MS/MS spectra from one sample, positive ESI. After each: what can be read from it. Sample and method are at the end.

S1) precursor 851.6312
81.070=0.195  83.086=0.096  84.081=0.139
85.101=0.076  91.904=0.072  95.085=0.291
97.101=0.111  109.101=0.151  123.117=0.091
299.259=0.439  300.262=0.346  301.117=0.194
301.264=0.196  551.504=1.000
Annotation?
By mass alone: 123.117 C9H15+, 109.101 C8H13+, 97.101 C7H13+, 95.085 C7H11+, 85.101 C6H13+, 84.081 C5H10N+, 83.086 C6H11+, 81.070 C6H9+. Formula: undetermined. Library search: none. Elutes at 318 s.

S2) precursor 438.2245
178.086=0.141[C10H12NO2+]  189.103=0.043[C11H13N2O+]  217.098=1.000[C12H13N2O2+]
229.098=0.033  262.145=0.052[C15H20NO3+]  290.140=0.071[C16H20NO4+]
301.155=0.407[C17H21N2O3+]  313.156=0.177[C18H21N2O3+]  349.177=0.044[C18H25N2O5+ (loss of C3H7NO2)]
402.203=0.103[C21H28N3O5+ (loss of 2 H2O)]
What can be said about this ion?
Likely formula C21H31N3O7 ([M+H]+, ion C21H32N3O7+). Estimated probability 0.75. Elutes at 146 s.

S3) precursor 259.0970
86.097=0.063  97.029=0.059[C5H5O2+]  115.039=0.034
139.075=0.057[C8H11O2+]  147.044=0.046[C9H7O2+]  175.039=0.245[C10H7O3+ (loss of C5H8O)]
189.055=0.037  217.050=1.000[C12H9O4+ (loss of C3H6)]  259.097=0.683[C15H15O4+ (precursor)]
What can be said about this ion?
Likely formula C15H14O4 ([M+H]+, ion C15H15O4+). Estimated probability 0.80. Elutes at 158 s.
Structure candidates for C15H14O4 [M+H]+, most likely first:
- 0.26 4-(5-formyl-2-furanyl)benzoic acid propyl ester, CCCOC(=O)c1ccc(-c2ccc(C=O)o2)cc1
- 0.74 other

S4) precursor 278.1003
86.097=0.026[C5H12N+]  98.960=0.019  166.050=0.026[C8H8NO3+]
181.018=0.030  199.027=0.030  213.922=0.106
214.105=0.026  232.095=0.235[C11H15NNaO3+ (loss of CH2O2)]  237.008=0.024
260.090=0.077[C12H15NNaO4+ (loss of H2O)]  278.100=1.000[C12H17NNaO5+ (precursor)]
Which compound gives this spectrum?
Ion formula probably C12H17NNaO5+. Estimated probability 0.61. Elutes at 120 s.

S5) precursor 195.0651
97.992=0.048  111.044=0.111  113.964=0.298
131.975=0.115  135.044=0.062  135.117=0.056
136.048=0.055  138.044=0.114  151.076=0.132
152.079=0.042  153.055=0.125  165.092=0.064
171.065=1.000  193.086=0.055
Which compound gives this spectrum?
Likely formula C10H10O4 ([M+H]+, ion C10H11O4+). Elutes at 151 s.

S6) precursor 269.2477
83.086=0.303[C6H11+]  95.086=0.332[C7H11+]  97.101=0.216[C7H13+]
109.101=1.000[C8H13+]  111.117=0.279[C8H15+]  121.101=0.230[C9H13+]
123.117=0.812[C9H15+]  135.116=0.210[C10H15+]  137.133=0.396[C10H17+]
149.133=0.253  151.149=0.194[C11H19+]  163.148=0.196
191.180=0.244[C14H23+ (loss of C3H10O2)]  269.248=0.184[C17H33O2+ (precursor)]
What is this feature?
Likely formula C17H32O2 ([M+H]+, ion C17H33O2+). Estimated probability 0.83. Elutes at 319 s.

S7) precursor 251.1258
91.905=0.027  189.091=0.145  207.099=0.266[C10H16NaO3+ (loss of C2H4O)]
230.125=0.019  233.116=0.054[C12H18NaO3+ (loss of H2O)]  251.126=1.000[C12H20NaO4+ (precursor)]
Which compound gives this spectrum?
Likely formula C12H20O4 ([M+Na]+, ion C12H20NaO4+). Estimated probability 0.72. Elutes at 156 s.

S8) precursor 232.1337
191.068=0.031  203.094=0.135[C12H13NO2+•]  204.102=1.000[C12H14NO2+ (loss of C2H4)]
232.133=0.937[C14H18NO2+ (precursor)]
Best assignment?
Likely formula C14H17NO2 ([M+H]+, ion C14H18NO2+). Estimated probability 0.75. Elutes at 142 s.
Structure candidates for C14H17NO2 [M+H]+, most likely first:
- 0.17 7-Diethylamino-4-methylcoumarin, CCN(CC)c1ccc2c(C)cc(=O)oc2c1
- 0.83 other

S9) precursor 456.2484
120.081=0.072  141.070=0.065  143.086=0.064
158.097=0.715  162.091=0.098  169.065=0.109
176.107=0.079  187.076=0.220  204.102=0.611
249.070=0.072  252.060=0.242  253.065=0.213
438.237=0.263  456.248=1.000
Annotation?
Losses from the precursor: H2O to 438.237. Tentative formulas, best first: C25H34N3O5+ 0.79. Top candidate: [M+H]+ of C25H33N3O5. Under C25H34N3O5+: assigned ions: 438.237 C25H32N3O4+, 252.060 C10H10N3O5+, 204.102 C12H14NO2+, 187.076 C12H11O2+, 176.107 C11H14NO+, 169.065 C12H9O+, 162.091 C10H12NO+, 158.097 C11H12N+, 143.086 C11H11+, 141.070 C11H9+, 120.081 C8H10N+. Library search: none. Elutes at 185 s.

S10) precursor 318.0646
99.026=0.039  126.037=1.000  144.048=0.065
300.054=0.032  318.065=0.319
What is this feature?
Tentative formulas, best first: C12H16NO7S+ 0.79. Top candidate: [M+H]+ of C12H15NO7S. Under C12H16NO7S+: fragment formulas: 144.048 C6H10NOS+, 126.037 C6H8NS+. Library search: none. Elutes at 96 s.

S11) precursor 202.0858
103.054=0.073[C8H7+ (loss of C4H5NO2)]  104.050=0.077[C7H6N+ (loss of C5H6O2)]  105.856=0.031
113.964=0.064  115.054=0.060[C9H7+ (loss of C3H5NO2)]  125.152=0.035
129.070=0.157[C10H9+ (loss of C2H3NO2)]  141.070=0.156[C11H9+ (loss of CH3NO2)]  156.081=1.000[C11H10N+ (loss of CH2O2)]
158.097=0.150[C11H12N+ (loss of CO2)]  174.091=0.100[C11H12NO+ (loss of CO)]  184.076=0.125[C12H10NO+ (loss of H2O)]
202.087=0.315[C12H12NO2+ (precursor)]
What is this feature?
Ion formula probably C12H12NO2+. The call may need more than this one scan. Estimated probability 0.84. Elutes at 136 s.

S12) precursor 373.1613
84.045=0.120[C4H6NO+]  97.029=0.517[C5H5O2+]  118.086=0.245[C5H12NO2+]
130.086=0.118[C6H12NO2+]  164.071=0.095[C9H10NO2+]  183.113=0.569[C9H15N2O2+]
192.066=0.658[C10H10NO3+]  195.113=0.111[C10H15N2O2+]  211.108=0.073[C10H15N2O3+]
220.061=0.139  229.119=1.000[C10H17N2O4+]  307.129=0.237[C15H19N2O5+ (loss of CH6O3)]
337.140=0.304[C16H21N2O6+ (loss of 2 H2O)]  355.151=0.141[C16H23N2O7+ (loss of H2O)]
What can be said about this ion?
Ion formula probably C16H25N2O8+. Estimated probability 0.80. Elutes at 34 s.

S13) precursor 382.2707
84.081=0.107[C5H10N+]  110.096=0.248[C7H12N+]  154.087=0.278[C8H12NO2+]
191.118=0.097[C11H15N2O+]  192.102=0.089[C11H14NO2+]  194.118=0.168[C11H16NO2+]
209.128=0.101[C11H17N2O2+]  276.160=0.354  278.175=1.000[C16H24NO3+]
293.186=0.166[C16H25N2O3+ (loss of C4H11NO)]  295.202=0.164[C16H27N2O3+ (loss of C4H9NO)]  347.233=0.405[C20H31N2O3+ (loss of H2O + NH3)]
364.260=0.890[C20H34N3O3+ (loss of H2O)]  382.267=0.169[C20H36N3O4+ (precursor)]
Which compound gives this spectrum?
Ion formula probably C20H36N3O4+. Estimated probability 0.81. Elutes at 119 s.

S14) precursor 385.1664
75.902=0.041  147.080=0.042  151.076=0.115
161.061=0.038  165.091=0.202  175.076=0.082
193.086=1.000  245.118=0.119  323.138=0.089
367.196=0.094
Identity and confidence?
The ion at 193.086 would be the monomer if this is a proton-bound dimer. Tentative formulas, best first: C22H25O6+ 0.25. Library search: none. Elutes at 153 s.

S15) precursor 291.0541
123.044=0.101[C7H7O2+]  132.066=0.062  163.076=0.048[C10H11O2+]
167.070=0.030  191.070=0.078[C11H11O3+ (loss of H4O4S)]  209.081=1.000[C11H13O4+ (loss of H2O3S)]
291.054=0.501[C11H15O7S+ (precursor)]
Identity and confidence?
Ion formula probably C11H15O7S+. Estimated probability 0.51. Elutes at 99 s.

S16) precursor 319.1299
100.039=0.241[C4H6NO2+]  117.070=0.101[C9H9+]  129.070=0.077[C10H9+]
141.070=0.203[C11H9+]  156.081=0.628[C11H10N+]  158.097=1.000[C11H12N+]
174.092=0.090[C11H12NO+]  181.036=0.097  184.076=0.103[C12H10NO+]
185.060=0.073[C12H9O2+]  202.086=0.436[C12H12NO2+]  203.071=0.257[C12H11O3+]
225.025=0.068  284.059=0.063
Identity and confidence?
Ion formula probably C16H19N2O5+. Another ion of the same compound would help confirm this. Estimated probability 0.54. Elutes at 135 s.

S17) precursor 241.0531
135.044=0.031  153.055=0.054[C8H9O3+ (loss of C3H4OS)]  165.037=1.000[C9H9OS+ (loss of C2H4O3)]
181.122=0.073  197.063=0.814[C10H13O2S+ (loss of CO2)]  208.020=0.031
209.027=0.108[C10H9O3S+ (loss of CH4O)]  223.043=0.576[C11H11O3S+ (loss of H2O)]
Which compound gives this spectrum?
Ion formula probably C11H13O4S+. Estimated probability 0.68. Elutes at 141 s.

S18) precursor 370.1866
85.065=0.150[C5H9O+]  132.081=0.086[C9H10N+]  150.091=1.000[C9H12NO+]
186.091=0.093[C12H12NO+]  204.102=0.213[C12H14NO2+]  208.133=0.125[C12H18NO2+]
222.113=0.261[C12H16NO3+]  240.123=0.440[C12H18NO4+]  258.133=0.132[C12H20NO5+]
306.170=0.211[C17H24NO4+ (loss of CH2O2 + H2O)]  324.181=0.386[C17H26NO5+ (loss of CH2O2)]  342.191=0.451[C17H28NO6+ (loss of CO)]
352.176=0.128[C18H26NO6+ (loss of H2O)]  370.186=0.138[C18H28NO7+ (precursor)]
Best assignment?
Likely formula C18H27NO7 ([M+H]+, ion C18H28NO7+). Estimated probability 0.83. Elutes at 177 s.

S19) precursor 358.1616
84.044=0.124[C4H6NO+]  86.097=1.000[C5H12N+]  88.039=0.065[C3H6NO2+]
132.102=0.469[C6H14NO2+]  139.050=0.041[C6H7N2O2+]  180.113=0.234[C9H14N3O+]
181.061=0.252[C8H9N2O3+]  199.071=0.055[C8H11N2O4+]  201.123=0.077[C9H17N2O3+]
209.055=0.110[C9H9N2O4+]  226.119=0.412[C10H16N3O3+]  227.067=0.134[C9H11N2O5+]
294.145=0.064[C14H20N3O4+ (loss of CH2O2 + H2O)]  312.156=0.089[C14H22N3O5+ (loss of CH2O2)]
Identity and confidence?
Likely formula C15H23N3O7 ([M+H]+, ion C15H24N3O7+). Estimated probability 0.73. Elutes at 111 s.

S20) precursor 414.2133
101.060=0.215[C5H9O2+]  122.060=0.077[C7H8NO+]  150.091=0.086[C9H12NO+]
178.123=0.284[C11H16NO+]  194.081=0.091[C10H12NO3+]  232.134=0.081[C14H18NO2+]
250.143=0.178[C14H20NO3+]  268.155=0.295[C14H22NO4+]  276.123=0.251
286.165=0.357[C14H24NO5+]  294.134=0.268[C15H20NO5+]  312.144=1.000[C15H22NO6+]
378.192=0.112[C20H28NO6+ (loss of 2 H2O)]  396.202=0.123[C20H30NO7+ (loss of H2O)]
Identity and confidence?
Likely formula C20H31NO8 ([M+H]+, ion C20H32NO8+). Estimated probability 0.81. Elutes at 194 s.

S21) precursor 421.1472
107.931=0.059  185.042=0.396[C6H10NaO5+]  259.093=0.396[C13H16NaO4+]
270.918=0.064  421.147=1.000[C19H26NaO9+ (precursor)]
Annotation?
Likely formula C19H26O9 ([M+Na]+, ion C19H26NaO9+). Estimated probability 0.72. Elutes at 199 s.
Structure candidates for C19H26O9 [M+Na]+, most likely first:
- 0.37 COc1cc2c(cc1C(=O)OC1OC(CO)C(O)C(O)C1O)CCC(C)(C)O2
- 0.07 COc1cc(C=CC(=O)CC2OC(CO)C(O)C(O)C2O)cc(OC)c1OC
- 0.56 other

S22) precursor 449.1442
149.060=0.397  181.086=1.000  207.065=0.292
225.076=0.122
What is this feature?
Tentative formulas, best first: C22H25O10+ 0.61. Under C22H25O10+: assigned ions: 225.076 C11H13O5+, 207.065 C11H11O4+, 181.086 C10H13O3+, 149.060 C9H9O2+. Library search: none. Elutes at 123 s.

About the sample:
Sample origin: Bacillus subtilis
MS platform: Q Exactive
Study: Bacillus-Fungus interaction IV
Keywords: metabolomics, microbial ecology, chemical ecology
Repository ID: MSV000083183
